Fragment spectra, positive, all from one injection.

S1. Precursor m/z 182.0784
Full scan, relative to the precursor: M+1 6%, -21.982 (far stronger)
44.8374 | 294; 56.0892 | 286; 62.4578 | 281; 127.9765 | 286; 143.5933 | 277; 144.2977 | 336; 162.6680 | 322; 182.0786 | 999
Tentative composition C7H13NNaO3+. Another ion of the same compound would help confirm this. Much of the strong signal is not assigned to this ion. Retention 6.8 min. CE 50.

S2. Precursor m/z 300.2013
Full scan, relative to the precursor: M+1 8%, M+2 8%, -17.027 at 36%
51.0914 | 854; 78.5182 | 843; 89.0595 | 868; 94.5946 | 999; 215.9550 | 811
Tentative composition C12H30NO7+. Another ion of the same compound would help confirm this. Much of the strong signal is not assigned to this ion. Retention 6.8 min. CE 50.

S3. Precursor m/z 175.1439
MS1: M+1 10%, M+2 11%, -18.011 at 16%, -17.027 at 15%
49.6817 | 130; 51.7655 | 122; 53.4789 | 138; 70.0652 | 160 "C4H8N+"; 88.0761 | 451 "C4H10NO+ (loss of C4H9NO)"; 175.1437 | 999 "precursor"
Composition C8H19N2O2+; not identified further. Confidence 1.00. Retention 6.8 min. CE 50.

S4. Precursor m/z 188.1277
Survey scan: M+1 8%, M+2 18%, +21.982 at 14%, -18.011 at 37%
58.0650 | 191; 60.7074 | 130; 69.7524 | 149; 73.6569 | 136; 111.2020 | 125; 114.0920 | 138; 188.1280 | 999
Composition C9H18NO3+; not identified further. Retention 6.8 min. CE 50.

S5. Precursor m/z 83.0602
42.0337 | 999 "C2H4N+ (loss of C2H3N)"; 75.6093 | 31; 83.0603 | 222 "precursor"
Composition C4H7N2+; not identified further. A better scan would help confirm this. Confidence 0.97. Retention 6.8 min. CE 50.

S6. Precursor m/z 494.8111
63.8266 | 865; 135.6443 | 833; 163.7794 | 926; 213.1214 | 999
Reads as inorganic or metal-containing ion. A better scan would help confirm this. Confidence 0.78. Retention 6.8 min. CE 50.

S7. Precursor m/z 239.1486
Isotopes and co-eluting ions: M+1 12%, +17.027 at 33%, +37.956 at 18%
68.1189 | 226; 89.0598 | 999 "C4H9O2+"; 128.6381 | 221; 133.0861 | 220 "C6H13O3+"; 227.3421 | 198
Tentatively pentaethylene glycol, OCCOCCOCCOCCOCCO (C10H22O6, [M+H]+). A better scan would help confirm this. Confidence 0.55. Retention 6.8 min. CE 50.
Structure candidates for C10H22O6 [M+H]+, most likely first: 0.55 pentaethylene glycol, OCCOCCOCCOCCOCCO; 0.45 none of these

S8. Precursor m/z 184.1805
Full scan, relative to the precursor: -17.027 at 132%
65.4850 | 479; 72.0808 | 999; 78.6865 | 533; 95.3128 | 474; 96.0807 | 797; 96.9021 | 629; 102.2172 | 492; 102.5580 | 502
Likely formula C10H21N3 ([M+H]+, ion C10H22N3+). Much of the strong signal is not assigned to this ion. Retention 6.8 min. CE 50.

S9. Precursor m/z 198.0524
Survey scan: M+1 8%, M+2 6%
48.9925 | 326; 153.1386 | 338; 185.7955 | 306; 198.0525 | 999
Tentative composition C7H13KNO3+. Another ion of the same compound would help confirm this. Retention 6.8 min. CE 50.

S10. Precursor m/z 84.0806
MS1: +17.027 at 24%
42.0338 | 194 "C2H4N+ (loss of C3H6)"; 56.0494 | 107 "C3H6N+ (loss of C2H4)"; 75.8983 | 60; 84.0807 | 999 "precursor"
Likely formula C5H9N ([M+H]+, ion C5H10N+). Confidence 0.85. Retention 6.8 min. CE 50.
Structure candidates for C5H9N [M+H]+, most likely first: 0.35 Pentanenitrile, CCCCC#N; 0.04 2-Methylbutyronitrile, CCC(C)C#N; 0.61 none of these

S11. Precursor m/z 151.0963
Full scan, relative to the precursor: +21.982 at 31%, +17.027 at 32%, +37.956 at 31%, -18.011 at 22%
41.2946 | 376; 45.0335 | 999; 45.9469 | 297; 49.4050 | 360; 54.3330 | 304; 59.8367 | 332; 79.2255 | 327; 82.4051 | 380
Composition C6H15O4+; not identified further. A better scan would help confirm this. Much of the strong signal is not assigned to this ion. Retention 6.8 min. CE 50.

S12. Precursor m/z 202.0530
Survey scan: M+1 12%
80.0494 | 999 "C5H6N+"; 107.9899 | 435; 114.8550 | 402; 202.0545 | 778 "precursor"
Composition C8H12NO3S+; not identified further. Class: Pyridines and derivatives. A better scan would help confirm this. Confidence 0.98. Retention 6.8 min. CE 50.
Structure candidates for C8H11NO3S [M+H]+, most likely first: 0.13 3-pyridin-1-ium-1-ylpropane-1-sulfonic acid, O=S(=O)([O-])CCC[n+]1ccccc1; 0.87 none of these

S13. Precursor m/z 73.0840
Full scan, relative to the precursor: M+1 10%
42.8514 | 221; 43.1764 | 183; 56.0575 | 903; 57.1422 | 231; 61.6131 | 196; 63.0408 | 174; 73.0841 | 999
Composition C4H10N+; not identified further. What was isolated is the M+1 isotope of that ion. Retention 6.8 min. CE 50.

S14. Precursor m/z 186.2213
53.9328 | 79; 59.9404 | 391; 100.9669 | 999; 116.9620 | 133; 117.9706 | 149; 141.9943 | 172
Tentative composition C12H28N+. A better scan would help confirm this. Much of the strong signal is not assigned to this ion. The spectrum may be mixed. Retention 6.8 min. CE 50.

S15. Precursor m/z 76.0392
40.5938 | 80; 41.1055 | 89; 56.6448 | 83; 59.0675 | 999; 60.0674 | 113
Tentative composition C2H6NO2+. A better scan would help confirm this. The spectrum may be mixed. Retention 6.8 min. CE 50.

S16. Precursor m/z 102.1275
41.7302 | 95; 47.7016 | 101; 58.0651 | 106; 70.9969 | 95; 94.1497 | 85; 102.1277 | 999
Composition C6H16N+; not identified further. A better scan would help confirm this. Retention 6.8 min. CE 50.

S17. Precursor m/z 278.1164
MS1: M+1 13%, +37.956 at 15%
58.9366 | 214; 60.0807 | 999 "C3H10N+"; 82.0285 | 250 "C4H4NO+"; 125.0122 | 232; 170.1542 | 231; 187.0177 | 280; 197.1443 | 239
Tentative composition C10H20N3O4S+. A better scan would help confirm this. Confidence 0.75. Retention 6.8 min. CE 50.

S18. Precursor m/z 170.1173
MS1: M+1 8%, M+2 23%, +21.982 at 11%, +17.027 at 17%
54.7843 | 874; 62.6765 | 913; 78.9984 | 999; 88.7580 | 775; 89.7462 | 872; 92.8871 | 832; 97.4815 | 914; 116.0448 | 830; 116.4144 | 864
Composition C9H16NO2+; not identified further. Much of the strong signal is not assigned to this ion. Retention 6.8 min. CE 50.

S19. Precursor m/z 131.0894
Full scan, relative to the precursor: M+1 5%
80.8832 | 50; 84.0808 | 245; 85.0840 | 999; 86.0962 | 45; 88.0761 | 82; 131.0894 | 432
Composition C6H12NO2+; not identified further. What was isolated is the M+1 isotope of that ion. Retention 6.8 min. CE 50.

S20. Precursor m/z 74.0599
44.0493 | 54 "C2H6N+ (loss of CH2O)"; 46.0651 | 999 "C2H8N+ (loss of CO)"; 56.0496 | 63 "C3H6N+ (loss of H2O)"; 74.0599 | 131 "precursor"
Likely formula C3H7NO ([M+H]+, ion C3H8NO+). Class: Carboxylic acids and derivatives. Confidence 0.99. The spectrum may be mixed. Retention 6.8 min. CE 50.
Structure candidates for C3H7NO [M+H]+, most likely first: 0.49 Dimethylformamide, CN(C)C=O; 0.03 N-Methylacetamide, CNC(C)=O; 0.48 none of these

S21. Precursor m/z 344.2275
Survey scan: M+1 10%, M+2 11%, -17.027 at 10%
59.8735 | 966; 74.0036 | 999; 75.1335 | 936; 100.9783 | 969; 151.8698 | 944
Tentative composition C14H34NO8+. A better scan would help confirm this. Much of the strong signal is not assigned to this ion. Retention 6.8 min. CE 50.

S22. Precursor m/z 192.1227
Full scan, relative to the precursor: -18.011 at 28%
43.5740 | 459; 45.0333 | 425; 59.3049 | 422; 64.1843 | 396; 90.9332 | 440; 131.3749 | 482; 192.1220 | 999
Composition C8H18NO4+; not identified further. A better scan would help confirm this. Much of the strong signal is not assigned to this ion. Retention 6.8 min. CE 50.

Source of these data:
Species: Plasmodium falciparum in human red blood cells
Instrument: Thermo Orbitrap Exploris 240
Sample metadata: dose: 41 µM; material: red blood cells; health: infected; time: 12 h; strain: PfD7-GFP; chromatography: HILIC; Atlantis Premier BEH Z-HILIC (100 x 2.1mm, 1.7um)
Dataset: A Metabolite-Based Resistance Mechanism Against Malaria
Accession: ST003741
